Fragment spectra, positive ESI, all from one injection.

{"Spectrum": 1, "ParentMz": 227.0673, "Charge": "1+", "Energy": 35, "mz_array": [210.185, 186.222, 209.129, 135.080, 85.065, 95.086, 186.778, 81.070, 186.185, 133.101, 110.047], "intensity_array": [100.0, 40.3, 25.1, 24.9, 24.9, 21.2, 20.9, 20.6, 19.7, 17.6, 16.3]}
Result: By mass alone: 81.070 C6H9+. No confident formula. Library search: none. It comes off at 252 s.

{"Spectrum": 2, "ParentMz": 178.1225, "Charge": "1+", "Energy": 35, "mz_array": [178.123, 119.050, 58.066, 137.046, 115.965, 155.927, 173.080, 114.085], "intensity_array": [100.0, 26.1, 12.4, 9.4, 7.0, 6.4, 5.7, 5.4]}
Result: Losses from the precursor: C3H9N to 119.050. By mass alone: 58.066 C3H8N+. No confident formula. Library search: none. It comes off at 317 s.

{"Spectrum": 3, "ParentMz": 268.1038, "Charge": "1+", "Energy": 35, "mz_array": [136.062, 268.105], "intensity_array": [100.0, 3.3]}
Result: Best ion formula, uncertain: C10H14N5O4+. It comes off at 268 s.
Possible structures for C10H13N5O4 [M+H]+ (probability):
- Adenosine, Nc1ncnc2c1ncn2C1OC(CO)C(O)C1O 34%
- not listed 66%

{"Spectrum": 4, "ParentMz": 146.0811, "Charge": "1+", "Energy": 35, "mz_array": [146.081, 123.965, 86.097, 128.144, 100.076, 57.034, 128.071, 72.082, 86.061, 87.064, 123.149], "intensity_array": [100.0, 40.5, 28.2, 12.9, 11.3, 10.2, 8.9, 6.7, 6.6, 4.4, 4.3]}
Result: C6H12NO3+; most likely C6H11NO3 as [M+H]+. No structure assigned. It comes off at 276 s.
Possible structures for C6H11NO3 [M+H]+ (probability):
- N-Propionylalanine, CCC(=O)NC(C)C(=O)O 10%
- not listed 90%
Annotated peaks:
- 146.081 C6H12NO3+ precursor
- 128.071 C6H10NO2+
- 100.076 C5H10NO+
- 86.061 C4H8NO+
- 72.082 C4H10N+
- 57.034 C3H5O+

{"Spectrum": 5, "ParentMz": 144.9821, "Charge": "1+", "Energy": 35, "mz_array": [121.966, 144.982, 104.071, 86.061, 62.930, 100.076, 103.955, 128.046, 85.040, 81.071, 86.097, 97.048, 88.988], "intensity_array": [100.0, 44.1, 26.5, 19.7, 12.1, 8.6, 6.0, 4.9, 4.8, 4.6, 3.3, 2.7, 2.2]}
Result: No confident formula. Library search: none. It comes off at 273 s.

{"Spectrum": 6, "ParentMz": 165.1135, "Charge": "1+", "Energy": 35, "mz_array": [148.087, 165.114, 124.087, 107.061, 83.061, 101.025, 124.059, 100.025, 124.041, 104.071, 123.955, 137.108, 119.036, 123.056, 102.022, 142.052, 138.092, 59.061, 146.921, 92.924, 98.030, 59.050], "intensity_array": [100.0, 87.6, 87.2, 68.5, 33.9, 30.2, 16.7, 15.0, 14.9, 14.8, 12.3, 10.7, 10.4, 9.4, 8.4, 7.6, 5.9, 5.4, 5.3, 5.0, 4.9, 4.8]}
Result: Ion formula C8H13N4+; adduct and structure open. This scan alone may not settle the call. It comes off at 295 s.
Annotated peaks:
- 165.114 C8H13N4+ precursor
- 148.087 C8H10N3+
- 124.087 C6H10N3+
- 107.061 C6H7N2+
- 83.061 C4H7N2+
- 59.061 C2H7N2+

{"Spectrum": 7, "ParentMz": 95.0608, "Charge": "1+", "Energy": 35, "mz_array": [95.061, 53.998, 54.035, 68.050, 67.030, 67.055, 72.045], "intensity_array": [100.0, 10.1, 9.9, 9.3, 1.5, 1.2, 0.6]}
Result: Ion formula C5H7N2+; adduct and structure open. It comes off at 286 s.
Annotated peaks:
- 95.061 C5H7N2+ precursor
- 68.050 C4H6N+
- 67.030 C3H3N2+
- 54.035 C3H4N+

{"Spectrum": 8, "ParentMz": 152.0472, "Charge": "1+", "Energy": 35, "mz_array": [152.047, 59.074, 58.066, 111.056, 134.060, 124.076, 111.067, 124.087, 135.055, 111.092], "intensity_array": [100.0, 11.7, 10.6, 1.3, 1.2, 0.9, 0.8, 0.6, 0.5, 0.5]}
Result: By mass alone: 58.066 C3H8N+. Tentative formulas, best first: C4H11NO3P+ 0.24; C5H11ClNO2+ 0.15. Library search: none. It comes off at 291 s.

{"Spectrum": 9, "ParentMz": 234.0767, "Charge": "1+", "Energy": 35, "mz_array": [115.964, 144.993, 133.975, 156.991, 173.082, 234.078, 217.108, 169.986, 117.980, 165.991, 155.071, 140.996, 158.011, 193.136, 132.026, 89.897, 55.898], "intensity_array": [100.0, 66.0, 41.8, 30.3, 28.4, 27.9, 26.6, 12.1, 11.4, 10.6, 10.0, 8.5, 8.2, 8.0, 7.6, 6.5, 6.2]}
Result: Best ion formula, uncertain: C7H17NNaO4S+. Another ion of the same compound would help confirm this. Much of the strong signal is not assigned to this ion. It comes off at 319 s.

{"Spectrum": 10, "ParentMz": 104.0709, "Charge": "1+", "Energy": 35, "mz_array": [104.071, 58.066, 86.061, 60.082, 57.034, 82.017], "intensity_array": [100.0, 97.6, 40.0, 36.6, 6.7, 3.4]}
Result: Tentatively 3-aminoisobutanoic acid, CC(CN)C(=O)O or a related isomer (C4H9NO2, [M+H]+). It comes off at 319 s.
Possible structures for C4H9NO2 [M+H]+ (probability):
- 3-aminoisobutanoic acid, CC(CN)C(=O)O 34%
- not listed 66%
Annotated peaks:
- 104.071 C4H10NO2+ precursor
- 86.061 C4H8NO+
- 60.082 C3H10N+
- 58.066 C3H8N+
- 57.034 C3H5O+

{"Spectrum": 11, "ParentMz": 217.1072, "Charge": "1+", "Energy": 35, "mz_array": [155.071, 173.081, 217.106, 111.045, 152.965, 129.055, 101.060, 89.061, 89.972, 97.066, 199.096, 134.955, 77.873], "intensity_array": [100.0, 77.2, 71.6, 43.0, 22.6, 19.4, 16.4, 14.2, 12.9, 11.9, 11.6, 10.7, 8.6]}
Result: Losses from the precursor: H2O to 199.096. By mass alone: 89.061 C4H9O2+. No confident formula. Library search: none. It comes off at 278 s.

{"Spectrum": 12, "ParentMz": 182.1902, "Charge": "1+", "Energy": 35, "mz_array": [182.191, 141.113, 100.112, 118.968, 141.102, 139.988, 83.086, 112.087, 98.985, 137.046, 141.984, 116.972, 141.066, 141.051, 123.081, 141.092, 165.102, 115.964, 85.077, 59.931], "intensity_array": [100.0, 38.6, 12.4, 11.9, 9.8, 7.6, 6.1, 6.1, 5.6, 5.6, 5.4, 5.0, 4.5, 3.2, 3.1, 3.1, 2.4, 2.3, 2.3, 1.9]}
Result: Best ion formula, uncertain: C12H24N+. It comes off at 277 s.

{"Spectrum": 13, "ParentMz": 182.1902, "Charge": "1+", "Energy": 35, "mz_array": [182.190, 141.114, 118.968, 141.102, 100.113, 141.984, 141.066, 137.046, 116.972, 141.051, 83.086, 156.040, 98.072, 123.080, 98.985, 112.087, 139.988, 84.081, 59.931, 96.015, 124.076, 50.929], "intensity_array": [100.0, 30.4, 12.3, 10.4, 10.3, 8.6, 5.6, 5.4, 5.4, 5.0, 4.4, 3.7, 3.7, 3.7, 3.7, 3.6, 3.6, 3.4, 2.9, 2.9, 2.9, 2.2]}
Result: Best ion formula, uncertain: C12H24N+. It comes off at 323 s.

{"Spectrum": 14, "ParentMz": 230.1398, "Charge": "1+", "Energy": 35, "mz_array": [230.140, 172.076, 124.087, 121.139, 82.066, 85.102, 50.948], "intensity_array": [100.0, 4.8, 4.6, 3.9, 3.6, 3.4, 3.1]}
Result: Best ion formula, uncertain: C11H20NO4+. Another ion of the same compound would help confirm this. It comes off at 299 s.

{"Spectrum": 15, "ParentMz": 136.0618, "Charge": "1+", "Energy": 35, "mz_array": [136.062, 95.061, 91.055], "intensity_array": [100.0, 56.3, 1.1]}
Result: Ion formula C4H10NO4+; adduct and structure open. Possibly formed in the source. It comes off at 301 s.

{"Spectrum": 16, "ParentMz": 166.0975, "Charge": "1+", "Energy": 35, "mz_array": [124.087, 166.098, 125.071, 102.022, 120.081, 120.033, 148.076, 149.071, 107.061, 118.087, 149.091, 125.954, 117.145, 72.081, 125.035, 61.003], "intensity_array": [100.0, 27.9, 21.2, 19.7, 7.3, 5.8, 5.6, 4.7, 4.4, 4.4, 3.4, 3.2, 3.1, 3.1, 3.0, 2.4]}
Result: C8H12N3O+; most likely C8H11N3O as [M+H]+. No structure assigned. The spectrum may be mixed. It comes off at 262 s.
Annotated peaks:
- 166.098 C8H12N3O+ precursor
- 149.071 C8H9N2O+
- 125.071 C6H9N2O+
- 124.087 C6H10N3+
- 107.061 C6H7N2+

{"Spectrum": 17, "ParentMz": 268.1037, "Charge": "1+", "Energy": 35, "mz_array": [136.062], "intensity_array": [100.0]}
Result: Best ion formula, uncertain: C10H14N5O4+. It comes off at 313 s.
Possible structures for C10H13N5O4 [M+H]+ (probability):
- Adenosine, Nc1ncnc2c1ncn2C1OC(CO)C(O)C1O 34%
- not listed 66%

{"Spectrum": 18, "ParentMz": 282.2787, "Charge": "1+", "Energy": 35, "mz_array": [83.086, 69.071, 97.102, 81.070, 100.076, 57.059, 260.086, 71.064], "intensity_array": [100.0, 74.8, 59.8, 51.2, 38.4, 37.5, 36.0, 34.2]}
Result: C18H36NO+; most likely C18H35NO as [M+H]+. No structure assigned. It comes off at 284 s.
Annotated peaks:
- 100.076 C5H10NO+
- 97.102 C7H13+
- 83.086 C6H11+
- 81.070 C6H9+
- 69.071 C5H9+

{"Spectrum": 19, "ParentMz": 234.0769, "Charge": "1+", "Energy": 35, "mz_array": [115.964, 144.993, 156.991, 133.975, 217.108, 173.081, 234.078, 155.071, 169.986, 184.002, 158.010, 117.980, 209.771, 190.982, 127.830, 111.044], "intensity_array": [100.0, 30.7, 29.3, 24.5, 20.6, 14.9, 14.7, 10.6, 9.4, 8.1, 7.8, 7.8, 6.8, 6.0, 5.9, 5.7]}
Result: Best ion formula, uncertain: C7H17NNaO4S+. Another ion of the same compound would help confirm this. Much of the strong signal is not assigned to this ion. It comes off at 262 s.

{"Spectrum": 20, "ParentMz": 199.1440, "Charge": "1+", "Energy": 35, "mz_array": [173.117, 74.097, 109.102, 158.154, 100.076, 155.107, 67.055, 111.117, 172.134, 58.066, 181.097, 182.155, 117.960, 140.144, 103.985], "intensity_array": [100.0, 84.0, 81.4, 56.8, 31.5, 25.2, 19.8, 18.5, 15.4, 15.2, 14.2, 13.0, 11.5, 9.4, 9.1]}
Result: Ion formula C10H19N2O2+; adduct and structure open. It comes off at 305 s.
Annotated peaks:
- 172.134 C9H18NO2+
- 155.107 C9H15O2+
- 140.144 C9H18N+
- 111.117 C8H15+
- 109.102 C8H13+
- 100.076 C5H10NO+
- 74.097 C4H12N+
- 67.055 C5H7+
- 58.066 C3H8N+

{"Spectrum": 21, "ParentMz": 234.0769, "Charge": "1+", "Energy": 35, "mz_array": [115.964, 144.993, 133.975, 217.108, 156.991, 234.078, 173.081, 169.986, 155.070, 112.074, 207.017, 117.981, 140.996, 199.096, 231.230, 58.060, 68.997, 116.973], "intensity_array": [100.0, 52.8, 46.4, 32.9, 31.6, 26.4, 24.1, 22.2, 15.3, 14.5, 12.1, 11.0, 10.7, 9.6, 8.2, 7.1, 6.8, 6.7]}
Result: Best ion formula, uncertain: C7H17NNaO4S+. Another ion of the same compound would help confirm this. Much of the strong signal is not assigned to this ion. It comes off at 297 s.

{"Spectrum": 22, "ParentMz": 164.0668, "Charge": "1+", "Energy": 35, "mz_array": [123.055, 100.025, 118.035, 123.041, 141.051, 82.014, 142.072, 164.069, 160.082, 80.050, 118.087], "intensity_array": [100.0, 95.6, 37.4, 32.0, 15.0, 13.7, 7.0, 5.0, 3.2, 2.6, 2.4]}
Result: Reads as magnesium adduct ion (MgC6H10N3O+). It comes off at 309 s.

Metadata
Sample: blank injection
